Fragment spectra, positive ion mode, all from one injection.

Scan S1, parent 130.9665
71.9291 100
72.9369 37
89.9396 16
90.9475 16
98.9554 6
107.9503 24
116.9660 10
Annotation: Reads as inorganic or metal-containing ion. Retention time: 0.6 min.

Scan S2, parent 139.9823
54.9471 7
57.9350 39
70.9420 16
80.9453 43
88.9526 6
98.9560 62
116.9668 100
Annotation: Reads as inorganic or metal-containing ion. Retention time: 0.6 min.

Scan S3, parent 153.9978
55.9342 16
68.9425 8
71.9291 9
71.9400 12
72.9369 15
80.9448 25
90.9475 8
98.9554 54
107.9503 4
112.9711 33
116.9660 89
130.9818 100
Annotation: Reads as inorganic or metal-containing ion. Retention time: 0.6 min.

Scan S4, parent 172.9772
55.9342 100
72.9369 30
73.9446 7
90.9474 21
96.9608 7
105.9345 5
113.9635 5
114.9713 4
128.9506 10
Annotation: Reads as inorganic or metal-containing ion. Retention time: 0.7 min.

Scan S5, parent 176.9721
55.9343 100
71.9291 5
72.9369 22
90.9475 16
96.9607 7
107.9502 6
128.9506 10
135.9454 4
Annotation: Reads as inorganic or metal-containing ion. Retention time: 0.7 min.

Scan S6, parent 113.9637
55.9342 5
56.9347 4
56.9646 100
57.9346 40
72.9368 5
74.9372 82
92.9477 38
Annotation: Reads as inorganic or metal-containing ion. Retention time: 0.7 min.

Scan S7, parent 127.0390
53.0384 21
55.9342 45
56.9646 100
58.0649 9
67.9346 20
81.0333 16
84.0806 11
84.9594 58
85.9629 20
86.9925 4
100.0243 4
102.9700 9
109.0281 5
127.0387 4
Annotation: Neutral losses: CH2O2 to 81.0333, C2H2O3 to 53.0384. Low-mass fragments fit 109.0281 C6H5O2+, 81.0333 C5H5O+, 53.0384 C4H5+. Retention time: 0.7 min.

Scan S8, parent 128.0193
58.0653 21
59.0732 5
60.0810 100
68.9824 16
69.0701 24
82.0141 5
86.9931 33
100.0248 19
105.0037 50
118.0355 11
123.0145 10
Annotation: Likely magnesium adduct ion: MgC3H6NO3+. A better scan would help confirm this. Retention time: 0.7 min.

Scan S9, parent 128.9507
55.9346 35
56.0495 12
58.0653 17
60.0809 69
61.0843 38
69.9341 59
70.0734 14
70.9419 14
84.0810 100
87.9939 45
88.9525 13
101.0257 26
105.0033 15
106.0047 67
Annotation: No confident match or formula. Retention time: 0.7 min.

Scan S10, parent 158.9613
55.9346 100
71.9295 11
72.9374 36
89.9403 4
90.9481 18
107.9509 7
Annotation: Reads as inorganic or metal-containing ion. Retention time: 0.9 min.

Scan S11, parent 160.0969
55.0541 100 C4H7+ (loss of C3H7NO3)
55.9343 26
56.0493 21 C3H6N+ (loss of C4H8O3)
56.9347 14
56.9420 30
69.0697 85 C5H9+ (loss of C2H5NO3)
70.0648 5 C4H8N+ (loss of C3H6O3)
72.9369 90
79.0540 5 C6H7+ (loss of CH7NO3)
90.9475 34
96.0806 51 C6H10N+ (loss of CH2O2 + H2O)
113.9635 38
114.0912 24 C6H12NO+ (loss of CH2O2)
131.9741 4
Annotation: Likely formula C7H13NO3 ([M+H]+, ion C7H14NO3+). Class: Carboxylic acids and derivatives. Retention time: 0.9 min.

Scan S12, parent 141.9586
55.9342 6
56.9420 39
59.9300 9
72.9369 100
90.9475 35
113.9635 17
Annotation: Reads as inorganic or metal-containing ion. Retention time: 0.9 min.

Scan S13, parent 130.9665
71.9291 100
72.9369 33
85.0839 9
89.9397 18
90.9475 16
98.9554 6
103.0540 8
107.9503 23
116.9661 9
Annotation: Reads as inorganic or metal-containing ion. Retention time: 1.0 min.

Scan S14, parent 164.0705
55.9342 54
72.9368 30
90.9474 24
91.0540 38 C7H7+ (loss of C2H3NO2)
100.9564 8
118.0648 8 C8H8N+ (loss of CH2O2)
118.9671 6
119.0491 15 C8H7O+ (loss of CH3NO)
121.0643 9 C8H9O+ (loss of HNCO)
136.0388 8 C7H6NO2+ (loss of C2H4)
137.0596 41 C8H9O2+ (loss of HCN)
147.0441 8 C9H7O2+ (loss of NH3)
149.0473 20 C8H7NO2+•
164.0706 100 C9H10NO2+ (precursor)
Annotation: Composition C9H10NO2+; not identified further. Retention time: 1.0 min.

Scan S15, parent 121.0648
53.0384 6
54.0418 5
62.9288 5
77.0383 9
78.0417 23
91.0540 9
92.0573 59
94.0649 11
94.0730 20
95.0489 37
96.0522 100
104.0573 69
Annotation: Composition C8H9O+; not identified further. Some main peaks are unassigned, so the spectrum may be mixed. Retention time: 1.0 min.

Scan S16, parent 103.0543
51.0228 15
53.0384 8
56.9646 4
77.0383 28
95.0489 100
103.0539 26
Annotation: Composition C8H7+; not identified further. Some main peaks are unassigned, so the spectrum may be mixed. Retention time: 1.0 min.

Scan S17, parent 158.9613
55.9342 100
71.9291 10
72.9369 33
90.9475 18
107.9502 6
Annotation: Reads as inorganic or metal-containing ion. Retention time: 1.0 min.

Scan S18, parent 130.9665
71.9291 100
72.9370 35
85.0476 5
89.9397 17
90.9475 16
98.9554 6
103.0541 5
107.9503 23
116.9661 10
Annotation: Reads as inorganic or metal-containing ion. Retention time: 1.1 min.

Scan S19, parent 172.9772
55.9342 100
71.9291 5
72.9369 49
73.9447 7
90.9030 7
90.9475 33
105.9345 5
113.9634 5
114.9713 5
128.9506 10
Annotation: Reads as inorganic or metal-containing ion. Retention time: 1.1 min.

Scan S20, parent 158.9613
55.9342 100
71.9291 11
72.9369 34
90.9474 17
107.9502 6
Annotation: Reads as inorganic or metal-containing ion. Retention time: 1.1 min.

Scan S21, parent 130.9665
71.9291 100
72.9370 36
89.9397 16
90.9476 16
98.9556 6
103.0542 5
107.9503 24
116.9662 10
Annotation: Reads as inorganic or metal-containing ion. Retention time: 1.1 min.

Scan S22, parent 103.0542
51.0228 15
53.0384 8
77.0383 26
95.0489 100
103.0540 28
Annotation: Composition C8H7+; not identified further. Some main peaks are unassigned, so the spectrum may be mixed. Retention time: 1.1 min.

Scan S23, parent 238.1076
91.0540 8 C7H7+ (loss of C5H9NO4)
121.0645 12 C8H9O+ (loss of C4H7NO3)
129.0698 7 C10H9+ (loss of C2H7NO4)
137.0598 31 C8H9O2+ (loss of C4H7NO2)
143.0493 7 C10H7O+ (loss of C2H9NO3)
150.0917 7 C9H12NO+ (loss of C3H4O3)
157.0646 11 C11H9O+ (loss of CH7NO3)
161.0599 100 C10H9O2+ (loss of C2H7NO2)
165.0000 10
175.0760 21 C11H11O2+ (loss of CH5NO2)
178.0866 12 C10H12NO2+ (loss of C2H4O2)
203.0693 6 C12H11O3+ (loss of H2O + NH3)
210.0219 7
220.0968 6 C12H14NO3+ (loss of H2O)
Annotation: Likely formula C12H15NO4 ([M+H]+, ion C12H16NO4+). Retention time: 1.1 min.
Ranked candidates for C12H15NO4 [M+H]+: 11% O=C(O)CCC1NCCc2cc(O)c(O)cc21 (in silico) | 3% CC1(CC(=O)O)NCCc2cc(O)c(O)cc21 (in silico) | 86% not listed

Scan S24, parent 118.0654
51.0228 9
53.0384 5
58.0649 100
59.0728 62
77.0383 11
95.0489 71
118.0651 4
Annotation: Composition C8H8N+; not identified further. Retention time: 1.2 min.

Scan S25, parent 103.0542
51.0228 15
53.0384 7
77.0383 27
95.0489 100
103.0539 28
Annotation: Composition C8H7+; not identified further. Some main peaks are unassigned, so the spectrum may be mixed. Retention time: 1.2 min.

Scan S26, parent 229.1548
58.0649 16 C3H8N+ (loss of C8H13NO3)
60.0806 23 C3H10N+ (loss of C8H11NO3)
70.0649 100 C4H8N+ (loss of C7H13NO3)
114.0549 9 C5H8NO2+ (loss of C6H13NO)
124.0758 5 C7H10NO+ (loss of C4H11NO2)
142.0862 57 C7H12NO2+ (loss of C4H9NO)
229.1553 14 C11H21N2O3+ (precursor)
Annotation: [M]+ of C11H21N2O3; best candidate, uncertain: Tmap, CC(C(=O)N1CCCC1C(=O)[O-])[N+](C)(C)C. Class: Carboxylic acids and derivatives. Retention time: 1.2 min.
Ranked candidates for C11H20N2O3 [M]+: 69% Tmap, CC(C(=O)N1CCCC1C(=O)[O-])[N+](C)(C)C | 31% not listed

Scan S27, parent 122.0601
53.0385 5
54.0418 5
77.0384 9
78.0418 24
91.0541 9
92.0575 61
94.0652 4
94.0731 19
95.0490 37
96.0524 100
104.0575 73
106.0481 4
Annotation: Ion formula probably C7H8NO+. Some main peaks are unassigned, so the spectrum may be mixed. Retention time: 1.2 min.

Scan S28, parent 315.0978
123.0440 20 C7H7O2+ (loss of C9H8N2O3)
130.0500 20 C5H8NO3+ (loss of C11H7NO2)
135.0441 17 C8H7O2+ (loss of C8H8N2O3)
148.0394 15 C8H6NO2+ (loss of C8H9NO3)
150.0551 100 C8H8NO2+ (loss of C8H7NO3)
164.0344 14 C8H6NO3+ (loss of C8H9NO2)
176.0344 34 C9H6NO3+ (loss of C7H9NO2)
242.0815 18 C14H12NO3+ (loss of C2H3NO2)
252.0663 26
268.0610 22 C15H10NO4+ (loss of CH5NO)
269.0932 21
270.0767 15
280.0618 24
297.0877 38
Annotation: Likely formula C16H14N2O5 ([M+H]+, ion C16H15N2O5+). Retention time: 1.2 min.

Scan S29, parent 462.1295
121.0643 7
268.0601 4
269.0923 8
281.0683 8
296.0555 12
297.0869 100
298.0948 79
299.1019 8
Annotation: Candidate ion formulas, none certain: C24H20N3O7+ (score 0.62, explains 100%). Top candidate: [M+H]+ of C24H19N3O7. Assuming C24H20N3O7+: main product ions: 299.1019 C16H15N2O4+, 297.0869 C16H13N2O4+, 296.0555 C16H10NO5+, 269.0923 C15H13N2O3+, 268.0601 C15H10NO4+, 121.0643 C8H9O+. Retention time: 1.2 min.

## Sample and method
Species: Piper
Mass spectrometer: Orbitrap ID-X
Study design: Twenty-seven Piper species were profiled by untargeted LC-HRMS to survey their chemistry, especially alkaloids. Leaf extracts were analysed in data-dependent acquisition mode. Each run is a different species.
Preparation in this study: Leaf tissue extracted with ethanol/water (75:25); LC-HRMS on Orbitrap ID-X, dd-MS2 acquisition, 1 uL injection.
Sample: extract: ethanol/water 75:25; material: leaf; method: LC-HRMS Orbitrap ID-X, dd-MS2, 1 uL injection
Title: Piper Plants LC-HRMS Screening
Tags: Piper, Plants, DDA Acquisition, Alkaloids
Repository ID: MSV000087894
